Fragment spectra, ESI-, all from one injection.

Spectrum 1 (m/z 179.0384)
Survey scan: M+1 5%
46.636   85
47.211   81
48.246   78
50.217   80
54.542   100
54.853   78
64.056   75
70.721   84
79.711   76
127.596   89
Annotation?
Best ion formula, uncertain: C6H11O4S-. This scan alone may not settle the call. Much of the strong signal is not assigned to this ion. Observed at 0.2 min. Collision energy 77.

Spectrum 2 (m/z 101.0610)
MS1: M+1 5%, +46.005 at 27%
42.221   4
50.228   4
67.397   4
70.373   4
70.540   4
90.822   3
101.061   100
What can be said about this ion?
Composition C5H9O2-; not identified further. This scan alone may not settle the call. Observed at 0.1 min. Collision energy 77.

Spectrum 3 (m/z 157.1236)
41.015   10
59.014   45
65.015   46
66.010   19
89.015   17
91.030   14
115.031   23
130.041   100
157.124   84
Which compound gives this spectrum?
Ion C9H17O2-, likely [M-H]- of C9H18O2; structure open. The spectrum may be mixed. Observed at 0.1 min. Collision energy 77.

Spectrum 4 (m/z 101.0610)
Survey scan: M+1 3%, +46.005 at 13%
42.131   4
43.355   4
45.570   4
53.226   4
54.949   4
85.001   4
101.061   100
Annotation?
Composition C5H9O2-; not identified further. This scan alone may not settle the call. Observed at 0.2 min. Collision energy 77.

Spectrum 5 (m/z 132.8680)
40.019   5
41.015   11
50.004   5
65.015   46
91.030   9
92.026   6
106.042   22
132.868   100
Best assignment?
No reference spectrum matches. No formula scored well. Observed at 0.2 min. Collision energy 77.

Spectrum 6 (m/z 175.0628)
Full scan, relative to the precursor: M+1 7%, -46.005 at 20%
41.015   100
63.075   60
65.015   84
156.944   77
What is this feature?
Best ion formula, uncertain: C8H7N4O-. Observed at 0.1 min. Collision energy 77.
Peaks:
- m/z 65.015 C3HN2-

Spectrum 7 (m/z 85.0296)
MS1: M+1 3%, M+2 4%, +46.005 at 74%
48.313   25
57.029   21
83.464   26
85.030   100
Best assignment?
Composition C4H5O2-; not identified further. This scan alone may not settle the call. Observed at 0.2 min. Collision energy 77.

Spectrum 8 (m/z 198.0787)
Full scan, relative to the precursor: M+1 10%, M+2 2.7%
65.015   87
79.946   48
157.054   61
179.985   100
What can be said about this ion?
Composition C10H8N5-; not identified further. This scan alone may not settle the call. Much of the strong signal is not assigned to this ion. Observed at 0.2 min. Collision energy 77.

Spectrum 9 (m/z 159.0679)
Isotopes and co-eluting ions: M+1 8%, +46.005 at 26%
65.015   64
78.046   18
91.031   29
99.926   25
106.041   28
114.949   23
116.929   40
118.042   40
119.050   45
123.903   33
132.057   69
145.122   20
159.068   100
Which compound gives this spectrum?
Ion C8H7N4-, likely [M-H]- of C8H8N4; structure open. Observed at 0.1 min. Collision energy 77.
Peaks:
- m/z 159.068 precursor
- m/z 132.057 C7H6N3- (loss of HCN)
- m/z 119.050 C6H5N3-•
- m/z 118.042 C6H4N3- (loss of C2H3N)
- m/z 106.041 C5H4N3- (loss of C3H3N)
- m/z 91.031 C5H3N2- (loss of C3H4N2)
- m/z 65.015 C3HN2- (loss of C5H6N2)

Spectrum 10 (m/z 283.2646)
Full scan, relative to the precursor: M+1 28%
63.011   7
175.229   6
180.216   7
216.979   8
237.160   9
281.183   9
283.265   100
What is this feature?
Best ion formula, uncertain: C18H35O2-. Observed at 0.2 min. Collision energy 77.

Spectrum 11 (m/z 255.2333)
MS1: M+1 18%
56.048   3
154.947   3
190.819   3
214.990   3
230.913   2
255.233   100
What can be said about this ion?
Composition C16H31O2-; not identified further. Observed at 0.2 min. Collision energy 77.

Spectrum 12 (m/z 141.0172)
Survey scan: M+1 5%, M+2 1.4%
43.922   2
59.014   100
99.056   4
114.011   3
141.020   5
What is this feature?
Best ion formula, uncertain: C4H6NaO4-. Another ion of the same compound would help confirm this. Observed at 0.1 min. Collision energy 77.
Peaks:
- m/z 59.014 C2H3O2- (loss of C2H3NaO2)

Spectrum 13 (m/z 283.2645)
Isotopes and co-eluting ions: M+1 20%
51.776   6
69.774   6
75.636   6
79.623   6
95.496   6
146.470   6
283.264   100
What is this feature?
Composition C18H35O2-; not identified further. This scan alone may not settle the call. Observed at 0.1 min. Collision energy 77.

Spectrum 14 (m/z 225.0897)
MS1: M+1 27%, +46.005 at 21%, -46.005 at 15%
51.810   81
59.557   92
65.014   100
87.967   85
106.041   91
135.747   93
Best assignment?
Best ion formula, uncertain: C11H9N6-. Much of the strong signal is not assigned to this ion. Observed at 0.2 min. Collision energy 77.

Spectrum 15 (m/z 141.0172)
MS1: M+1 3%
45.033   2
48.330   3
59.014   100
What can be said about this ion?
Best ion formula, uncertain: C4H6NaO4-. Another ion of the same compound would help confirm this. Observed at 0.2 min. Collision energy 77.
Peaks:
- m/z 59.014 C2H3O2- (loss of C2H3NaO2)

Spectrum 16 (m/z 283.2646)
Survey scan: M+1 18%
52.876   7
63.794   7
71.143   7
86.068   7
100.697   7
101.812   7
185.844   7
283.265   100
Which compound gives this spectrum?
Composition C18H35O2-; not identified further. This scan alone may not settle the call. Observed at 0.1 min. Collision energy 77.

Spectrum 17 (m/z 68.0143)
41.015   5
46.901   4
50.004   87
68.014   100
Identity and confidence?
Ion C3H2NO-, likely [M-H]- of C3H3NO; structure open. Observed at 0.1 min. Collision energy 77.
Peaks:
- m/z 68.014 precursor
- m/z 50.004 C3N- (loss of H2O)
Structure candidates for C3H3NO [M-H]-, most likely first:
- 7% 2-aminocycloprop-2-en-1-one, Nc1cc1=O
- 6% Propiolamide, C#CC(N)=O
- 4% 2-hydroxyprop-2-enenitrile, C=C(O)C#N
- 83% other

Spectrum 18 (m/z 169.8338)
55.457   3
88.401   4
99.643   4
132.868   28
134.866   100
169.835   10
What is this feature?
Likely inorganic or metal-containing ion. This scan alone may not settle the call. Observed at 0.1 min. Collision energy 77.

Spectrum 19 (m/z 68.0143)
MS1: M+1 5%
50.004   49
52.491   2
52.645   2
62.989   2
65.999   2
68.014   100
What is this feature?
Ion C3H2NO-, likely [M-H]- of C3H3NO; structure open. Observed at 0.0 min. Collision energy 77.
Peaks:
- m/z 68.014 precursor
- m/z 50.004 C3N- (loss of H2O)
Structure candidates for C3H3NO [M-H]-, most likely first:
- 21% Propiolamide, C#CC(N)=O
- 21% 2-aminocycloprop-2-en-1-one, Nc1cc1=O
- 6% 3-iminoprop-2-enal, N=C=CC=O
- 52% other

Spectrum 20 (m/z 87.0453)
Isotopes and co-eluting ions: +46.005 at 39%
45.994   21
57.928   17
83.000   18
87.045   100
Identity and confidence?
Best ion formula, uncertain: C4H7O2-. Observed at 0.2 min. Collision energy 77.

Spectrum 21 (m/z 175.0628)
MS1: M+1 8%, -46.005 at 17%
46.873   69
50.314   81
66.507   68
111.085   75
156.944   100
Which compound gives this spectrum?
Best ion formula, uncertain: C8H7N4O-. This scan alone may not settle the call. Much of the strong signal is not assigned to this ion. Observed at 0.2 min. Collision energy 77.

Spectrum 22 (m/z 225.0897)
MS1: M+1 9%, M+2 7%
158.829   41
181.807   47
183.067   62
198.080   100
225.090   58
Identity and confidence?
Best ion formula, uncertain: C11H9N6-. This scan alone may not settle the call. Observed at 0.1 min. Collision energy 77.

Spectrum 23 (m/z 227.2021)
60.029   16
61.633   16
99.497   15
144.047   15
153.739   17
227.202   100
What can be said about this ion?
Best ion formula, uncertain: C14H27O2-. This scan alone may not settle the call. The spectrum may be mixed. Observed at 0.1 min. Collision energy 77.

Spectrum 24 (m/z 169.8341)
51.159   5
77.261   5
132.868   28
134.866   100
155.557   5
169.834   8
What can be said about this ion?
Likely inorganic or metal-containing ion. This scan alone may not settle the call. Observed at 0.0 min. Collision energy 77.

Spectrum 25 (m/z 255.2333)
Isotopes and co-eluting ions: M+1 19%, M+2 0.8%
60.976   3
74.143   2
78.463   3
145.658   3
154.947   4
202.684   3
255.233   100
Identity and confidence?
Composition C16H31O2-; not identified further. This scan alone may not settle the call. Observed at 0.1 min. Collision energy 77.

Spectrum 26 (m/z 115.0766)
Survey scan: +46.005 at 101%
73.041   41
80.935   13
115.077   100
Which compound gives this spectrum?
Composition C6H11O2-; not identified further. This scan alone may not settle the call. Observed at 0.2 min. Collision energy 77.

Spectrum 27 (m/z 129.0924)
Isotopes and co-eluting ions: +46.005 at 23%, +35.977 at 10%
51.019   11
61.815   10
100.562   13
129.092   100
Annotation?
Composition C7H13O2-; not identified further. This scan alone may not settle the call. Observed at 0.2 min. Collision energy 77.

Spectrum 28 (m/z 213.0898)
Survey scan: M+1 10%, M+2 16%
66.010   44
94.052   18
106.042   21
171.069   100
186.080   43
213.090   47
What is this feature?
Composition C10H9N6-; not identified further. This scan alone may not settle the call. Observed at 0.1 min. Collision energy 77.
Peaks:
- m/z 213.090 precursor
- m/z 186.080 C9H8N5- (loss of HCN)
- m/z 171.069 C9H7N4- (loss of CH2N2)

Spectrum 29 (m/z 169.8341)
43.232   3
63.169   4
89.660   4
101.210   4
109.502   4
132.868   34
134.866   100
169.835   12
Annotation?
Likely inorganic or metal-containing ion. This scan alone may not settle the call. Observed at 0.2 min. Collision energy 77.

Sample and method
Organism: Escherichia coli
Instrument: Thermo Orbitrap Exploris 240
Preparation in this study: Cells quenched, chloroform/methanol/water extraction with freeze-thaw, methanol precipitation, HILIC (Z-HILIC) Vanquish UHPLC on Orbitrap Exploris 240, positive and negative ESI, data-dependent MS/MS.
Strain: clinical isolate
Time: 0 h
Dose: 4x MIC
Material: bacterial cell pellet
Title: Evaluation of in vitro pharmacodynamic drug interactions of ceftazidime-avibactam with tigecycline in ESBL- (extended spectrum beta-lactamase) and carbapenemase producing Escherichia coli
